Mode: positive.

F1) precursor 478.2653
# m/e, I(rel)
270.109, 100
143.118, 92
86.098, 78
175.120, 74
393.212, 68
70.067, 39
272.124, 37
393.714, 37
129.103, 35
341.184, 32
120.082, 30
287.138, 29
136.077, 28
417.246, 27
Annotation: C21H37N5NaO6+; most likely C21H37N5O6 as [M+Na]+. No structure assigned. This ion alone may not settle the call. tR 3.1 min.
Peaks: 86.098 C5H12N+; 143.118 C7H15N2O+; 175.120 C6H15N4O2+; 393.212 C17H30N4NaO5+ (loss of C4H7NO)

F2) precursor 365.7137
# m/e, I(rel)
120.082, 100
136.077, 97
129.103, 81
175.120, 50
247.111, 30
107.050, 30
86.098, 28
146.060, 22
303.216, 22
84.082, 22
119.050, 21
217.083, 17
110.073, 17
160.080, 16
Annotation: By mass alone: 107.050 C7H7O+. tR 2.9 min.

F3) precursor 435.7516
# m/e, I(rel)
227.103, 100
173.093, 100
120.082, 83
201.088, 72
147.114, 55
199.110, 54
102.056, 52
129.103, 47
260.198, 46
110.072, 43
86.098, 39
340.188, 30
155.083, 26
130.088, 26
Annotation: By mass alone: 147.114 C6H15N2O2+, 102.056 C4H8NO2+, 86.098 C5H12N+. tR 3.1 min.

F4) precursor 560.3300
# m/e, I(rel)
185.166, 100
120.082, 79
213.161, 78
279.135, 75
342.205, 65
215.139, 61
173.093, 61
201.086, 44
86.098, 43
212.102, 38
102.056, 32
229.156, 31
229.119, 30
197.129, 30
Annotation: Tentative composition C25H46N5O9+. tR 3.0 min.
Peaks: 86.098 C5H12N+; 102.056 C4H8NO2+; 173.093 C7H13N2O3+; 185.166 C10H21N2O+; 197.129 C10H17N2O2+; 201.086 C6H11N5O3+•; 213.161 C11H21N2O2+; 215.139 C10H19N2O3+; 229.119 C10H17N2O4+; 229.156 C11H21N2O3+; 279.135 C14H19N2O4+; 342.205 C16H28N3O5+

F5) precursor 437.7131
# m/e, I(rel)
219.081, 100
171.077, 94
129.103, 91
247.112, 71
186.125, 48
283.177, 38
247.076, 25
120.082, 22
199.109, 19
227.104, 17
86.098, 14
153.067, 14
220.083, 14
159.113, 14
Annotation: By mass alone: 171.077 C7H11N2O3+, 153.067 C7H9N2O2+. tR 2.9 min.

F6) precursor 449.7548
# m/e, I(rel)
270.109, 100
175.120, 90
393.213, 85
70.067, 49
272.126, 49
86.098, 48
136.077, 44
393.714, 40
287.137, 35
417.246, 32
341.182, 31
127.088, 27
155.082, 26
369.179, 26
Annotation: By mass alone: 127.088 C6H11N2O+. tR 3.0 min.

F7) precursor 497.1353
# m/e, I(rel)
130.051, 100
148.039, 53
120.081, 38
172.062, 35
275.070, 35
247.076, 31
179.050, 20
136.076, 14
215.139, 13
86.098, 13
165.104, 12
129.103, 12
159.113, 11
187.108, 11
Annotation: Tentative composition C20H25N4O9S+. tR 3.0 min.
Peaks: 86.098 C5H12N+; 130.051 C5H8NO3+; 148.039 C8H6NO2+; 159.113 C7H15N2O2+; 165.104 C9H13N2O+; 172.062 C7H10NO4+; 187.108 C8H15N2O3+; 215.139 C10H19N2O3+

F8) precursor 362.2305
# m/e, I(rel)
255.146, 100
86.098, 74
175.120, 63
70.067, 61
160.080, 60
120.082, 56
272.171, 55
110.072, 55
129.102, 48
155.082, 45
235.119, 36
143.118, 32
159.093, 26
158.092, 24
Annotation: By mass alone: 159.093 C10H11N2+. tR 2.9 min.

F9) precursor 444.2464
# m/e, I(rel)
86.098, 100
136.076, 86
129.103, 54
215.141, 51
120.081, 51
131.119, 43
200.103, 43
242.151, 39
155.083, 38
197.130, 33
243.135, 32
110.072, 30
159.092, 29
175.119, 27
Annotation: Tentative formulas, best first: C19H34N5O7+ (score 0.14, explains 96%). By mass alone: 159.092 C10H11N2+, 131.119 C6H15N2O+, 110.072 C5H8N3+, 86.098 C5H12N+. tR 2.9 min.

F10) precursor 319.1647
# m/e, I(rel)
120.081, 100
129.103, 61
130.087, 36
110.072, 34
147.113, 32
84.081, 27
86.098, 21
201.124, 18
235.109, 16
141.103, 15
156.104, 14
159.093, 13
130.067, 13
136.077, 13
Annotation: Tentative composition C17H23N2O4+. This ion alone may not settle the call. tR 2.9 min.
Peaks: 84.081 C5H10N+; 86.098 C5H12N+; 130.087 C6H12NO2+ (loss of C11H11NO2); 141.103 C7H13N2O+ (loss of C10H10O3); 147.113 C6H15N2O2+ (loss of C11H8O2); 159.093 C10H11N2+ (loss of C7H12O4); 201.124 C9H17N2O3+ (loss of C8H6O); 235.109 C12H15N2O3+ (loss of C5H8O)

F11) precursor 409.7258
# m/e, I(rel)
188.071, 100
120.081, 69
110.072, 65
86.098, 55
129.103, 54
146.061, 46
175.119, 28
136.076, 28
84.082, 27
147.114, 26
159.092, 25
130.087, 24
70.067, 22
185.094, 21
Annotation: By mass alone: 159.092 C10H11N2+, 147.114 C6H15N2O2+, 84.082 C5H10N+. tR 3.0 min.

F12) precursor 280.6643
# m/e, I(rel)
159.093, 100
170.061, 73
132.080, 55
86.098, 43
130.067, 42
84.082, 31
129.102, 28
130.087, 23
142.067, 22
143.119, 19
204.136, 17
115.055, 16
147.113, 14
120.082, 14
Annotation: Unknown. tR 2.9 min.

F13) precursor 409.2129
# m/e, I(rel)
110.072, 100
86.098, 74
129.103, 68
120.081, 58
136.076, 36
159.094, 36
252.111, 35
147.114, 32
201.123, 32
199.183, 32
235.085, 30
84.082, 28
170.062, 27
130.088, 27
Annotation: By mass alone: 86.098 C5H12N+. tR 3.0 min.

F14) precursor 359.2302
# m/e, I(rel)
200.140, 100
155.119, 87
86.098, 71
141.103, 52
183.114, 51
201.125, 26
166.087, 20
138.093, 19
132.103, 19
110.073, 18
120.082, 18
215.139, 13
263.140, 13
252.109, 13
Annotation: C16H31N4O5+; most likely C16H30N4O5 as [M+H]+. No structure assigned. Class: Polypeptides. tR 3.1 min.
Peaks: 86.098 C5H12N+; 132.103 C6H14NO2+; 138.093 C8H12NO+; 141.103 C7H13N2O+; 155.119 C8H15N2O+; 166.087 C9H12NO2+ (loss of C7H19N3O3); 183.114 C9H15N2O2+ (loss of C7H16N2O3); 200.140 C9H18N3O2+ (loss of C7H13NO3); 201.125 C9H17N2O3+ (loss of C7H14N2O2); 215.139 C10H19N2O3+ (loss of C6H12N2O2); 263.140 C14H19N2O3+ (loss of C2H12N2O2)
Candidates for C16H30N4O5 [M+H]+, with the chance of each: Asn-Leu-Leu, CC(C)CC(NC(=O)C(CC(C)C)NC(=O)C(N)CC(N)=O)C(=O)O, p=0.30; none of these, p=0.70

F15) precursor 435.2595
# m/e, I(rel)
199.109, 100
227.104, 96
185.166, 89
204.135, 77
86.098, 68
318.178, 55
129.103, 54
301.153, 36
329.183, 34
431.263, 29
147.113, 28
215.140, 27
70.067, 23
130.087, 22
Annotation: By mass alone: 147.113 C6H15N2O2+, 130.087 C6H12NO2+. tR 2.9 min.

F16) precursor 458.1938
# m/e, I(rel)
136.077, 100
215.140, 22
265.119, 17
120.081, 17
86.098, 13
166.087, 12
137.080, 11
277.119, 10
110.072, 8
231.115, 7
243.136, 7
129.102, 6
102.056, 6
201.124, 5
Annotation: [M+H]+ of C23H27N3O7; a weak lead is Tyr-Glu-Phe, NC(Cc1ccc(O)cc1)C(=O)NC(CCC(=O)O)C(=O)NC(Cc1ccccc1)C(=O)O or something close to it. tR 3.1 min.
Peaks: 86.098 C5H12N+; 102.056 C4H8NO2+; 110.072 C5H8N3+; 166.087 C9H12NO2+; 201.124 C9H17N2O3+; 215.140 C10H19N2O3+; 231.115 C13H15N2O2+; 243.136 C11H19N2O4+; 265.119 C13H17N2O4+ (loss of C10H11NO3); 277.119 C14H17N2O4+ (loss of C9H11NO3)
Candidates for C23H27N3O7 [M+H]+, with the chance of each: Tyr-Glu-Phe, NC(Cc1ccc(O)cc1)C(=O)NC(CCC(=O)O)C(=O)NC(Cc1ccccc1)C(=O)O, p=0.63; Glu-Tyr-Phe, NC(CCC(=O)O)C(=O)NC(Cc1ccc(O)cc1)C(=O)NC(Cc1ccccc1)C(=O)O, p=0.07; none of these, p=0.30

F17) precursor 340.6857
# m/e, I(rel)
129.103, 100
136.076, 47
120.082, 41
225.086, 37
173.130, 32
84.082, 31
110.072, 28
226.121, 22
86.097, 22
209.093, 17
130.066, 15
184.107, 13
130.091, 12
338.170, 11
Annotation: By mass alone: 130.066 C9H8N+, 86.097 C5H12N+. tR 2.9 min.

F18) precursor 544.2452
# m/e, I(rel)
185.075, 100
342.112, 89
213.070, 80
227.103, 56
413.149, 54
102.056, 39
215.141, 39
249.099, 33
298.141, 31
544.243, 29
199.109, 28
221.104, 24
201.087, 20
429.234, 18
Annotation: By mass alone: 102.056 C4H8NO2+. tR 2.9 min.

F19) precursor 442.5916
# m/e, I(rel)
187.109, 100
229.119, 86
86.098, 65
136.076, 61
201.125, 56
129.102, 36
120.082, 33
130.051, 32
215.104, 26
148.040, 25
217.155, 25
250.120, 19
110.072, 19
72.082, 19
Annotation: By mass alone: 130.051 C5H8NO3+. tR 3.0 min.

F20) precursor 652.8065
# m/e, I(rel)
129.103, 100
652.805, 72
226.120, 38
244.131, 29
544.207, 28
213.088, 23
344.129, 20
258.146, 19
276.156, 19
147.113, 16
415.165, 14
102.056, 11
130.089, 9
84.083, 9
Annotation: By mass alone: 147.113 C6H15N2O2+, 102.056 C4H8NO2+. tR 2.9 min.

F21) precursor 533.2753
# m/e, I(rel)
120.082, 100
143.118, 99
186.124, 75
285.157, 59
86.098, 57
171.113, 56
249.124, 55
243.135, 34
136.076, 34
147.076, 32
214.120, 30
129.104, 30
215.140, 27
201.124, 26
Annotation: Tentative composition C22H41N6O7S+. tR 3.1 min.
Peaks: 86.098 C5H12N+; 143.118 C7H15N2O+; 171.113 C8H15N2O2+; 186.124 C8H16N3O2+; 201.124 C9H17N2O3+; 214.120 C9H16N3O3+; 215.140 C10H19N2O3+; 243.135 C11H19N2O4+; 249.124 C13H17N2O3+; 285.157 C12H21N4O4+

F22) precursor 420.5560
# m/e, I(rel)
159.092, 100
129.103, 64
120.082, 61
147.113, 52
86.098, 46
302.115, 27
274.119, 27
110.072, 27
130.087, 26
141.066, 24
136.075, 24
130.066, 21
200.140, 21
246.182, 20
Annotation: By mass alone: 159.092 C10H11N2+, 147.113 C6H15N2O2+, 141.066 C6H9N2O2+, 130.066 C9H8N+, 86.098 C5H12N+. tR 3.1 min.

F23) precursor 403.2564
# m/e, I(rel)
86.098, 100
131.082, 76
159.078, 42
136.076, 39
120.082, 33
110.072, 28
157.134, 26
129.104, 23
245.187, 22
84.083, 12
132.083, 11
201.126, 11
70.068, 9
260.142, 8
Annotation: C18H35N4O6+; most likely C18H34N4O6 as [M+H]+. No structure assigned. tR 3.0 min.
Peaks: 110.072 C5H8N3+; 131.082 C5H11N2O2+; 157.134 C8H17N2O+; 159.078 C6H11N2O3+; 245.187 C12H25N2O3+ (loss of C6H10N2O3)

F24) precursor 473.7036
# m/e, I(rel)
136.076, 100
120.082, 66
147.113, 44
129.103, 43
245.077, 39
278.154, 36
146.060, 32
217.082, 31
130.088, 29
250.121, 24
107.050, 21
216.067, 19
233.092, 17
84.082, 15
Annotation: By mass alone: 147.113 C6H15N2O2+, 130.088 C6H12NO2+, 107.050 C7H7O+. tR 3.0 min.

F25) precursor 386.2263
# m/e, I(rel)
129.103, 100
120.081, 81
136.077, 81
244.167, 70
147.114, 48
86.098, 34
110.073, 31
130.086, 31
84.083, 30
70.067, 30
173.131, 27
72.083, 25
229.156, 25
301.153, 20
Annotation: No annotation. tR 3.0 min.

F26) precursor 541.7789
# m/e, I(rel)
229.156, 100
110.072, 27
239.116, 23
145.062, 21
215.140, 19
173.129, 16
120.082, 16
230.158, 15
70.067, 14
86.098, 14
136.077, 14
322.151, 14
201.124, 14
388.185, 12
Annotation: By mass alone: 145.062 C5H9N2O3+. tR 3.1 min.

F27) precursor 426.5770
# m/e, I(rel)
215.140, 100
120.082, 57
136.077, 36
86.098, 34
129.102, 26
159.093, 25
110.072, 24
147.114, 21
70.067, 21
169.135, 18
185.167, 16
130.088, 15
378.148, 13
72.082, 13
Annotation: By mass alone: 169.135 C9H17N2O+, 159.093 C10H11N2+, 72.082 C4H10N+. tR 3.1 min.

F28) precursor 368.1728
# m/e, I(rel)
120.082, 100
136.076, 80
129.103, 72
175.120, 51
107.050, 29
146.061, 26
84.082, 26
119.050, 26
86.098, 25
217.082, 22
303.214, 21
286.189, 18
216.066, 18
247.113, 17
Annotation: By mass alone: 107.050 C7H7O+. tR 2.9 min.

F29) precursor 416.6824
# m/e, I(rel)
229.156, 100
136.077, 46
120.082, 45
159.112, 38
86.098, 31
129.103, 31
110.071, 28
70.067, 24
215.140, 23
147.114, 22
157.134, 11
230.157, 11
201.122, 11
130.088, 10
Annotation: By mass alone: 157.134 C8H17N2O+, 147.114 C6H15N2O2+, 110.071 C5H8N3+, 86.098 C5H12N+. tR 2.9 min.

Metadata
Source: Mus musculus
MS platform: impact
Method: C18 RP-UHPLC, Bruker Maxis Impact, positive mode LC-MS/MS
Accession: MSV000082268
